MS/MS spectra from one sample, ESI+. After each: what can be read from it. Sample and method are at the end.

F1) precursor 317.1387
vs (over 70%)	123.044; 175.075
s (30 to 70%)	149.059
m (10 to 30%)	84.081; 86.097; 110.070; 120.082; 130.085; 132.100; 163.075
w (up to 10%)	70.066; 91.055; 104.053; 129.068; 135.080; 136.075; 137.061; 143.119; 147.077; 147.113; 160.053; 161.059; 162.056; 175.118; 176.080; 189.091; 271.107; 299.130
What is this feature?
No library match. No formula scored well. Fragments with one fitting formula: 143.119 C7H15N2O+, 86.097 C5H12N+, 84.081 C5H10N+, 70.066 C4H8N+. Eluted at 182 s.

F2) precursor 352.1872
vs (over 70%)	150.055 [C8H8NO2+]; 159.112 [C7H15N2O2+]
s (30 to 70%)	120.081; 130.065 [C9H8N+]; 136.076 [C8H10NO+]; 152.070 [C8H10NO2+]; 163.086 [C9H11N2O+]; 166.087 [C9H12NO2+]
m (10 to 30%)	72.081 [C4H10N+]; 86.097 [C5H12N+]; 114.090 [C6H12NO+]; 134.060 [C8H8NO+]; 187.107 [C8H15N2O3+]; 207.075 [C10H11N2O3+]; 225.088 [C10H13N2O4+]; 249.101 [C16H13N2O+]; 253.117 [C12H17N2O4+ loss of C5H9NO]; 263.119 [C17H15N2O+ loss of H11NO4]; 267.113 [C16H15N2O2+ loss of CH11NO3]; 275.118; 279.111; 281.129 [C17H17N2O2+ loss of H9NO3]; 293.127
w (up to 10%)	147.113 [C6H15N2O2+]; 158.085; 160.116; 181.095 [C9H13N2O2+]; 207.112 [C11H15N2O2+]
Which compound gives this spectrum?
Tentatively Ser-Val-Phe, CC(C)C(NC(=O)C(N)CO)C(=O)NC(Cc1ccccc1)C(=O)O or a related isomer (C17H25N3O5, [M+H]+). Eluted at 182 s.
Structure candidates for C17H25N3O5 [M+H]+, most likely first: 0.15 Val-Ser-Phe, CC(C)C(N)C(=O)NC(CO)C(=O)NC(Cc1ccccc1)C(=O)O; 0.06 Ser-Val-Phe, CC(C)C(NC(=O)C(N)CO)C(=O)NC(Cc1ccccc1)C(=O)O; 0.79 none of these

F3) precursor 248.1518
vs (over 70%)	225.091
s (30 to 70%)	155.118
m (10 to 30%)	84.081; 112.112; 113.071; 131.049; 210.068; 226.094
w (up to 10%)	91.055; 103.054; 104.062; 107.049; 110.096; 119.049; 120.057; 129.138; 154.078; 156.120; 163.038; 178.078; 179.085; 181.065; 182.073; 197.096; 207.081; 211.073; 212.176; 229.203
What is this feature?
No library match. No formula scored well. Fragments with one fitting formula: 113.071 C5H9N2O+, 112.112 C7H14N+, 84.081 C5H10N+. Eluted at 183 s.

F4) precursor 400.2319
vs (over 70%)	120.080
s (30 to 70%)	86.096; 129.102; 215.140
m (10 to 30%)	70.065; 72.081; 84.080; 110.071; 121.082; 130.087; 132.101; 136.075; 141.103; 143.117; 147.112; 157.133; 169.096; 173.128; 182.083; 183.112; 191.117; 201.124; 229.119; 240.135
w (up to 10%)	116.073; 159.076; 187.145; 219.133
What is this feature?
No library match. No formula scored well. Fragments with one fitting formula: 141.103 C7H13N2O+, 130.087 C6H12NO2+, 86.096 C5H12N+, 84.080 C5H10N+, 72.081 C4H10N+, 70.065 C4H8N+. Eluted at 184 s.

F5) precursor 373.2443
vs (over 70%)	86.097 [C5H12N+]; 110.071 [C5H8N3+]; 196.145 [C10H18N3O+]
s (30 to 70%)	129.066 [C5H9N2O2+]; 129.102 [C6H13N2O+]; 130.086 [C6H12NO2+]; 146.060 [C9H8NO+]; 156.077 [C6H10N3O2+]; 169.134 [C9H17N2O+]; 197.129 [C10H17N2O2+]; 205.015; 214.155; 223.028; 371.237
m (10 to 30%)	84.044 [C4H6NO+]; 84.081 [C5H10N+]; 120.081; 132.102 [C6H14NO2+]; 136.076 [C8H10NO+]; 147.113 [C6H15N2O2+]; 187.007; 199.180 [C11H23N2O+]; 204.135 [C8H18N3O3+]; 228.047; 241.038; 324.226; 325.232; 370.230
Identity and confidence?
C17H33N4O5+; most likely C17H32N4O5 as [M+H]+. No structure assigned. This scan alone may not settle the call. Eluted at 185 s.

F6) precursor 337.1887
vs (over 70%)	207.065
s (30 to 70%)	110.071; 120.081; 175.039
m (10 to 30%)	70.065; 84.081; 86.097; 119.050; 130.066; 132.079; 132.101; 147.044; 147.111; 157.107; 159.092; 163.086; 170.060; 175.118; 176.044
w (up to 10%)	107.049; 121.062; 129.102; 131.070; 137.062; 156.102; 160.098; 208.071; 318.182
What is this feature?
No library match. No formula scored well. Fragments with one fitting formula: 147.111 C6H15N2O2+, 86.097 C5H12N+, 84.081 C5H10N+, 70.065 C4H8N+. Eluted at 186 s.

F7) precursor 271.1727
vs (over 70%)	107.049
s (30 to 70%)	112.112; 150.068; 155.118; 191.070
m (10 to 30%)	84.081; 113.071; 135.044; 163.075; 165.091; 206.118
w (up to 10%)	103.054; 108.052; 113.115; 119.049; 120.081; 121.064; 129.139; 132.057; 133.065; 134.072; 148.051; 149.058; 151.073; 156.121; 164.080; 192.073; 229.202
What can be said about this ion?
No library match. No formula scored well. Fragments with one fitting formula: 129.139 C7H17N2+, 112.112 C7H14N+, 84.081 C5H10N+. Eluted at 186 s.

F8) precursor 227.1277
vs (over 70%)	107.049 [C7H7O+]; 123.044 [C7H7O2+]
m (10 to 30%)	105.069 [C8H9+]; 107.087; 131.085 [C10H11+ loss of C2H8O4]; 149.095 [C10H13O+ loss of C2H6O3]; 206.119; 222.114
w (up to 10%)	77.037 [C6H5+]; 81.070 [C6H9+]; 84.080; 86.097; 91.055 [C7H7+]; 93.071; 95.052; 100.076; 121.101 [C9H13+]; 123.080 [C8H11O+]; 124.050; 124.077; 137.060 [C8H9O2+ loss of C4H10O2]; 145.103; 149.062; 155.118; 159.079 [C11H11O+ loss of CH8O3]; 166.050; 178.083; 180.078
What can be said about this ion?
C12H19O4+; most likely C12H18O4 as [M+H]+. No structure assigned. Eluted at 187 s.

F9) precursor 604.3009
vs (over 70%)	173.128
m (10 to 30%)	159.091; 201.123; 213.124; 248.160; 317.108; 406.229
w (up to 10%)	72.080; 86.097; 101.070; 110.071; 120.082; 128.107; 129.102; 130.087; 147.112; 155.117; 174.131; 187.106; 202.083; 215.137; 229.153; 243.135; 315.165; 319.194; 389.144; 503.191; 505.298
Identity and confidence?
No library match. No formula scored well. Fragments with one fitting formula: 101.070 C4H9N2O+, 86.097 C5H12N+. Eluted at 188 s.

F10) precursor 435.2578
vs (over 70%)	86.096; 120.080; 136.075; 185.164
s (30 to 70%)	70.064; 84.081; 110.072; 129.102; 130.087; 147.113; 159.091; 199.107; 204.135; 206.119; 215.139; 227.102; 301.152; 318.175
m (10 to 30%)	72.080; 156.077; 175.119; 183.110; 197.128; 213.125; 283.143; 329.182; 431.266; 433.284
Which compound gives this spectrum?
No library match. No formula scored well. Fragments with one fitting formula: 86.096 C5H12N+, 84.081 C5H10N+, 72.080 C4H10N+, 70.064 C4H8N+. Eluted at 188 s.

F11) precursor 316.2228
vs (over 70%)	86.097 [C5H12N+]; 157.133 [C8H17N2O+]
m (10 to 30%)	109.101 [C8H13+]; 120.081
w (up to 10%)	69.072; 84.045; 84.080; 87.100; 110.072 [C5H8N3+]; 123.044 [C7H7O2+]; 129.101; 130.066 [C9H8N+]; 130.086; 132.080; 132.100; 136.077 [C8H10NO+]; 137.059 [C8H9O2+]; 156.079 [C11H10N+]; 158.138; 159.089; 162.057; 170.059; 175.075; 175.119; 185.127 [C9H17N2O2+]; 201.124; 255.066; 271.110
What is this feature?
Ion formula probably C15H30N3O4+. Eluted at 190 s.

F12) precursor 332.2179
vs (over 70%)	173.128 [C8H17N2O2+]
s (30 to 70%)	86.097 [C5H12N+]
m (10 to 30%)	84.081 [C5H10N+]; 110.070 [C5H8N3+]; 120.080; 128.107 [C7H14NO+]; 129.102 [C6H13N2O+]
w (up to 10%)	70.066; 72.081 [C4H10N+]; 87.056; 121.063; 121.100; 123.044 [C7H7O2+]; 132.102 [C6H14NO2+]; 133.103; 139.073; 145.104; 156.076; 157.078; 160.087 [C9H10N3+]; 174.131; 175.081; 175.120; 195.085; 201.122 [C9H17N2O3+]; 235.122; 317.113; 319.137
Which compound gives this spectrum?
C15H30N3O5+; most likely C15H29N3O5 as [M+H]+. No structure assigned. This scan alone may not settle the call. Eluted at 190 s.

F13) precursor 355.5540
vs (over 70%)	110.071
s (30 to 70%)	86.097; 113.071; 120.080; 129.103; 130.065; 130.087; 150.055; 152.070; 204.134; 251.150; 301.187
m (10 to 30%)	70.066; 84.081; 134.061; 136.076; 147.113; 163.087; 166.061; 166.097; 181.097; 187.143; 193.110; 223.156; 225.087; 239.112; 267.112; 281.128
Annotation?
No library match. No formula scored well. Fragments with one fitting formula: 130.087 C6H12NO2+, 130.065 C9H8N+, 129.103 C6H13N2O+, 113.071 C5H9N2O+, 86.097 C5H12N+, 84.081 C5H10N+, 70.066 C4H8N+. Eluted at 191 s.

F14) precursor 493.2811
vs (over 70%)	493.281 [precursor]
s (30 to 70%)	265.086 [C17H13O3+]
m (10 to 30%)	155.118 [C8H15N2O+]; 229.202 [C11H25N4O+]; 251.070 [C16H11O3+]; 266.089; 464.255 [C27H34N3O4+ loss of CH3N]; 466.269 [C27H36N3O4+ loss of HCN]
w (up to 10%)	86.096 [C5H12N+]; 98.098 [C6H12N+]; 100.076 [C5H10NO+]; 112.113 [C7H14N+]; 119.049 [C8H7O+]; 120.057; 120.081; 129.139 [C7H17N2+]; 136.076 [C8H10NO+]; 214.192; 225.091 [C15H13O2+]; 253.085 [C16H13O3+]; 322.142 [C20H20NO3+]; 419.198 [C25H27N2O4+ loss of C3H10N2]; 421.212 [C25H29N2O4+ loss of C3H8N2]; 450.239 [C26H32N3O4+ loss of C2H5N]; 452.255 [C26H34N3O4+ loss of C2H3N]; 465.260; 476.254 [C28H34N3O4+ loss of NH3]; 478.268
What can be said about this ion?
Tentatively O=C1CC2NCCCNCCCCN(CCCN1)C(=O)C1c3c(cccc32)OC1c1ccc(O)cc1 or a related isomer (C28H36N4O4, [M+H]+). Eluted at 192 s.
Structure candidates for C28H36N4O4 [M+H]+, most likely first: 0.27 O=C1C2c3cc(ccc3OC2c2ccc(O)cc2)C2CC(O)=NCCCN1CCCCNCCCN2; 0.15 O=C1CC2NCCCNCCCCN(CCCN1)C(=O)C=Cc1ccc(O)c(c1)Oc1ccc2cc1; 0.14 O=C1CC2NCCCNCCCCN(CCCN1)C(=O)C1c3c(cccc32)OC1c1ccc(O)cc1; 0.44 none of these

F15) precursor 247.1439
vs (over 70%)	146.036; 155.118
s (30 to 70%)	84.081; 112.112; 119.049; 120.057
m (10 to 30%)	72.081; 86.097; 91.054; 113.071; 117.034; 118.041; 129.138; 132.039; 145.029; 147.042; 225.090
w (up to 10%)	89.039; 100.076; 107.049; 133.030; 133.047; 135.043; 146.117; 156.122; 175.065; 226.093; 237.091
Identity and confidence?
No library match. Formula candidates: C14H19N2O2+ 0.63. If C14H19N2O2+: fragment formulas: 155.118 C8H15N2O+, 147.042 C9H7O2+, 145.029 C9H5O2+, 135.043 C8H7O2+, 119.049 C8H7O+, 117.034 C8H5O+, 113.071 C5H9N2O+, 112.112 C7H14N+, 107.049 C7H7O+, 100.076 C5H10NO+, 91.054 C7H7+, 89.039 C7H5+, 86.097 C5H12N+, 84.081 C5H10N+, 72.081 C4H10N+. Eluted at 193 s.

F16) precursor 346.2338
vs (over 70%)	187.144 [C9H19N2O2+]
s (30 to 70%)	86.097 [C5H12N+]; 123.044 [C7H7O2+]
m (10 to 30%)	74.060 [C3H8NO+]; 101.071 [C4H9N2O+]; 120.081; 142.122 [C8H16NO+]; 173.129 [C8H17N2O2+]; 177.054 [C10H9O3+]; 189.054 [C11H9O3+]; 205.049; 257.081; 281.082; 299.092; 309.076
w (up to 10%)	84.082 [C5H10N+]; 110.072; 126.128 [C8H16N+]; 128.108; 136.075 [C8H10NO+]; 143.119; 169.133 [C9H17N2O+]; 172.113 [C12H14N+]; 188.147; 211.073; 235.075; 239.071; 267.065
Annotation?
C16H32N3O5+; most likely C16H31N3O5 as [M+H]+. No structure assigned. This scan alone may not settle the call. Eluted at 194 s.
Structure candidates for C16H31N3O5 [M+H]+, most likely first: 0.18 Thr-Ile-Ile, CCC(C)C(NC(=O)C(NC(=O)C(N)C(C)O)C(C)CC)C(=O)O; 0.08 Thr-Leu-Ile, CCC(C)C(NC(=O)C(CC(C)C)NC(=O)C(N)C(C)O)C(=O)O; 0.06 Thr-Ile-Leu, CCC(C)C(NC(=O)C(N)C(C)O)C(=O)NC(CC(C)C)C(=O)O; 0.04 Ile-Thr-Ile, CCC(C)C(N)C(=O)NC(C(=O)NC(C(=O)O)C(C)CC)C(C)O; 0.64 none of these

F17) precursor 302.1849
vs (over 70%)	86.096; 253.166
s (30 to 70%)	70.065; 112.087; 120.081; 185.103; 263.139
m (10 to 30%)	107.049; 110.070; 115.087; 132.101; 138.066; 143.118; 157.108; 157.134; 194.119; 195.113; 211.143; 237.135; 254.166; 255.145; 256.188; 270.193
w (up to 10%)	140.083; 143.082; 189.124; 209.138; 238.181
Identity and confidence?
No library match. No formula scored well. Fragments with one fitting formula: 115.087 C5H11N2O+, 86.096 C5H12N+, 70.065 C4H8N+. Eluted at 194 s.

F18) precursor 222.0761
vs (over 70%)	162.055 [C9H8NO2+ loss of C2H4O2]
m (10 to 30%)	116.049 [C8H6N+]; 144.044 [C9H6NO+ loss of C2H6O3]
w (up to 10%)	134.060 [C8H8NO+ loss of C3H4O3]; 148.040 [C8H6NO2+ loss of C3H6O2]; 163.057
What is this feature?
C11H12NO4+; most likely C11H11NO4 as [M+H]+. No structure assigned. This scan alone may not settle the call. Eluted at 195 s.
Structure candidates for C11H11NO4 [M+H]+, most likely first: 0.09 Methyl 5-hydroxyoxindole-3-acetate, COC(=O)CC1C(=O)Nc2ccc(O)cc21; 0.04 3,5-dihydroxy-3-(2-oxopropyl)-1H-indol-2-one, CC(=O)CC1(O)C(=O)Nc2ccc(O)cc21; 0.87 none of these

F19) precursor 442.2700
vs (over 70%)	206.118 [C12H16NO2+]
m (10 to 30%)	205.134 [C12H17N2O+]; 207.121; 276.207 [C16H26N3O+]; 277.192; 442.270 [precursor]
w (up to 10%)	72.081; 107.049 [C7H7O+]; 149.060 [C9H9O2+]; 220.133 [C13H18NO2+]; 223.144 [C12H19N2O2+]; 278.195; 294.218; 425.244 [C25H33N2O4+ loss of NH3]; 426.247
Annotation?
C25H36N3O4+; most likely C25H35N3O4 as [M+H]+. No structure assigned. Eluted at 196 s.
Structure candidates for C25H35N3O4 [M+H]+, most likely first: 0.11 NCCCCN(CCCNC(=O)CCc1ccc(O)cc1)C(=O)CCc1ccc(O)cc1 (in silico); 0.05 O=C(CCc1ccc(O)cc1)NCCCCNCCCNC(=O)CCc1ccc(O)cc1 (in silico); 0.84 none of these

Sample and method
Source: Mus musculus
Instrument: maXis
Preparation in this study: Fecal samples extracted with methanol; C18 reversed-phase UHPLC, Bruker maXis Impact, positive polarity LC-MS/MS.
Material: feces
Extract: methanol
Method: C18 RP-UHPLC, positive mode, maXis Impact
Data set: SEED Mouse Fecal
MassIVE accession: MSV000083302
